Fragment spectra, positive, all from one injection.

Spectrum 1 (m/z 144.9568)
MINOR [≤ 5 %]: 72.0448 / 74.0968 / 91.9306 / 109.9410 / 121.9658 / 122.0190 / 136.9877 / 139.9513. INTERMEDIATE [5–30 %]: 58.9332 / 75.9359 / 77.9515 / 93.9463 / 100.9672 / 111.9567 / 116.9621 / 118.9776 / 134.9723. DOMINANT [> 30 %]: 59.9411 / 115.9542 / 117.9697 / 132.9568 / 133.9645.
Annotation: Reads as inorganic or metal-containing ion. Confidence 0.80. Retention time: 0.3 min.

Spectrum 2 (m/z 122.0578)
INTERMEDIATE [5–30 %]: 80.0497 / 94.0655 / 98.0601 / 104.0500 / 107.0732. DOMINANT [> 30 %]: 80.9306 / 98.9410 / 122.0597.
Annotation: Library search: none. Formula: undetermined. Small ions: 98.0601 C5H8NO+, 80.0497 C5H6N+. Retention time: 0.3 min.

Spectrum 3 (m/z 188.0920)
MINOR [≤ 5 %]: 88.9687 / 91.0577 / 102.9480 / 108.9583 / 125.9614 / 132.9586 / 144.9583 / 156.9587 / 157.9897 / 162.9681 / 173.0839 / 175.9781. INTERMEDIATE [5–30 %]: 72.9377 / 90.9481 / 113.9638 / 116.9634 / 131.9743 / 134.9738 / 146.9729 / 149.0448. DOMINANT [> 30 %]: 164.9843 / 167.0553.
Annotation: Reads as siloxane background ion. A better scan would help confirm this. Confidence 0.93. Retention time: 0.2 min.

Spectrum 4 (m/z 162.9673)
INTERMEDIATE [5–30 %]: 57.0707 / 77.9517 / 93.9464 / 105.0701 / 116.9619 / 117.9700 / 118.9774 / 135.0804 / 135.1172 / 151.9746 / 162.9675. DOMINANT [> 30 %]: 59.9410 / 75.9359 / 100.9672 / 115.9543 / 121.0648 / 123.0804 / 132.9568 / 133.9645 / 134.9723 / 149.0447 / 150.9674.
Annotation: Reads as inorganic or metal-containing ion. Confidence 0.80. Retention time: 0.3 min.

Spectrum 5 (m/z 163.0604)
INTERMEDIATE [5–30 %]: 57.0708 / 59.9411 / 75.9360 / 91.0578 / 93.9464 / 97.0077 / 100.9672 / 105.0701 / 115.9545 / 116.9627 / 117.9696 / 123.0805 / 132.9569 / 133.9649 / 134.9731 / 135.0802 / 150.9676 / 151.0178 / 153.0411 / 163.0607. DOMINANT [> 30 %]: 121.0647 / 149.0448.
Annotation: Reads as aluminium adduct ion (AlC5H14NOS+). Confidence 0.78. Retention time: 0.3 min.

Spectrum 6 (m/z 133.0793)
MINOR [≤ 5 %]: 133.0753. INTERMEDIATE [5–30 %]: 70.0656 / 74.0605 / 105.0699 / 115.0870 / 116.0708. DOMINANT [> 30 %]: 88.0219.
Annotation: [M+H]+ of C5H12N2S; best candidate, uncertain: Tetramethylthiourea, CN(C)C(=S)N(C)C. Likely class: Thioureas. Confidence 0.52. Retention time: 0.2 min.
Possible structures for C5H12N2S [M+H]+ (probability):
Tetramethylthiourea, CN(C)C(=S)N(C)C 52%
other 48%
Assigned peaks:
70.0656 C4H8N+ (loss of CH5NS)
88.0219 C3H6NS+ (loss of C2H7N)

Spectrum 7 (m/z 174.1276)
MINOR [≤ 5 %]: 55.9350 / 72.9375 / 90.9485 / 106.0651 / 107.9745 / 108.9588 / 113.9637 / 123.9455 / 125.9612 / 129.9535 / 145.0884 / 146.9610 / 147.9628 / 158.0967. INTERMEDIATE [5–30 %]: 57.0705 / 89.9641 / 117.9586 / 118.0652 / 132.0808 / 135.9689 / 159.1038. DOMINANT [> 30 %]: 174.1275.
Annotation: C12H16N+; most likely C12H15N as [M+H]+. No structure assigned. Retention time: 0.3 min.

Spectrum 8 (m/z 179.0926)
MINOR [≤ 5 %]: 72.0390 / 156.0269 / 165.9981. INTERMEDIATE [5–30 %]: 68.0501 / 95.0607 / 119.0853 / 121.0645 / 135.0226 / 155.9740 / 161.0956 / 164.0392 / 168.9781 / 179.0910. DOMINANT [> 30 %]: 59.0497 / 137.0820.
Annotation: C8H11N4O+; most likely C8H10N4O as [M+H]+. No structure assigned. Confidence 0.85. Retention time: 0.3 min.
Assigned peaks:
59.0497 C3H7O+
68.0501 C4H6N+
95.0607 C5H7N2+ (loss of C3H4N2O)
137.0820 C6H9N4+ (loss of C2H2O)
179.0910 precursor

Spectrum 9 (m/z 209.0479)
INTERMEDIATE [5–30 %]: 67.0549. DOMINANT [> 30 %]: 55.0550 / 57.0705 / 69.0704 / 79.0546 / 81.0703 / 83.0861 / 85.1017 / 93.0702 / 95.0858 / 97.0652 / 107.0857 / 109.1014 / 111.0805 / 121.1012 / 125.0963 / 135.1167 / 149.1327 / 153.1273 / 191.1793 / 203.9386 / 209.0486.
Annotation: Reads as inorganic or metal-containing ion. A better scan would help confirm this. Confidence 0.78. Retention time: 0.2 min.

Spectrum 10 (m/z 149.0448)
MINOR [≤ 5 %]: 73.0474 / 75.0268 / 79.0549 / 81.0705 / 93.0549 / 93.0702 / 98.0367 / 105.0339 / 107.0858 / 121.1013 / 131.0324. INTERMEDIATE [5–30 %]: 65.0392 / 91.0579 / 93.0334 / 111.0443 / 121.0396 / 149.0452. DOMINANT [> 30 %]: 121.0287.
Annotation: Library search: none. Formula: undetermined. Small ions: 111.0443 C6H7O2+. Retention time: 0.2 min.

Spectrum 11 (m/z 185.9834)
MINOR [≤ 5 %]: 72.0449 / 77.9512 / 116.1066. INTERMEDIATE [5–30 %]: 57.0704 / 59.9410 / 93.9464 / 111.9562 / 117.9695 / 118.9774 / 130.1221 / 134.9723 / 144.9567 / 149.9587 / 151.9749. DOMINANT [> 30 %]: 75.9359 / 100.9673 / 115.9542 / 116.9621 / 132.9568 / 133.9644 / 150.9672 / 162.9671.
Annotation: Reads as inorganic or metal-containing ion. Confidence 0.80. Retention time: 0.3 min.

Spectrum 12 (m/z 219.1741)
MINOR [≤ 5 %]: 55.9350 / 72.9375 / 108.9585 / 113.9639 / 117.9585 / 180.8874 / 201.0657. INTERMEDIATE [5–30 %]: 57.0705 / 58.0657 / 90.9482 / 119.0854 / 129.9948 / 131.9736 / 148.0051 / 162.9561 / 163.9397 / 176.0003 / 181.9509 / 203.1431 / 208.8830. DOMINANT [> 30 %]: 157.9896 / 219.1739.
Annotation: Ion formula probably C15H23O+. Retention time: 0.2 min.

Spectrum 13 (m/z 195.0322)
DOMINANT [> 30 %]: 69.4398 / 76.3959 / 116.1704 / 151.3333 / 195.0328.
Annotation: Reads as siloxane background ion. A better scan would help confirm this. Confidence 0.93. Retention time: 0.2 min.

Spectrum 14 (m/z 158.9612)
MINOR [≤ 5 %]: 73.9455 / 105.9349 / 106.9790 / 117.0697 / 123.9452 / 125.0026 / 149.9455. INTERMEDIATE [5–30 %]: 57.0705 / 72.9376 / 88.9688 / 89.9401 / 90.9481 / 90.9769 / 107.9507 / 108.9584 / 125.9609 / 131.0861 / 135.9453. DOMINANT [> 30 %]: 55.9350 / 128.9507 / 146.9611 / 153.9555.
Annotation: Reads as inorganic or metal-containing ion. Confidence 0.80. Retention time: 0.3 min.

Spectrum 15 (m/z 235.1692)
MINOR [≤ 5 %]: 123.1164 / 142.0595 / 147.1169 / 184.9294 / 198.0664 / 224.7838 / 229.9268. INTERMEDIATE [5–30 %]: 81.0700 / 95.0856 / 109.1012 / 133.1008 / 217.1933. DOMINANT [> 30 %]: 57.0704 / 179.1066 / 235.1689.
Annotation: Likely 3,5-Ditert-butyl-4-hydroxybenzaldehyde, CC(C)(C)c1cc(C=O)cc(C(C)(C)C)c1O (C15H22O2, [M+H]+). Confidence 0.78. Retention time: 0.3 min.
Possible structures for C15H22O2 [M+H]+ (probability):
3,5-Ditert-butyl-4-hydroxybenzaldehyde, CC(C)(C)c1cc(C=O)cc(C(C)(C)C)c1O 78%
3,5-Di-tert-butylsalicylaldehyde, CC(C)(C)c1cc(C=O)c(O)c(C(C)(C)C)c1 9%
other 13%
Assigned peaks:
57.0704 C4H9+ (*C(C)(C)C)
81.0700 C6H9+
95.0856 C7H11+
109.1012 C8H13+
123.1164 C9H15+
133.1008 C10H13+
147.1169 C11H15+ (loss of C4H8O2)
179.1066 C11H15O2+ (*c1cc(C=O)cc(C(C)(C)C)c1O)
235.1689 precursor

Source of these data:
Mass spectrometer: Q Exactive HF
Run type: blank
Project: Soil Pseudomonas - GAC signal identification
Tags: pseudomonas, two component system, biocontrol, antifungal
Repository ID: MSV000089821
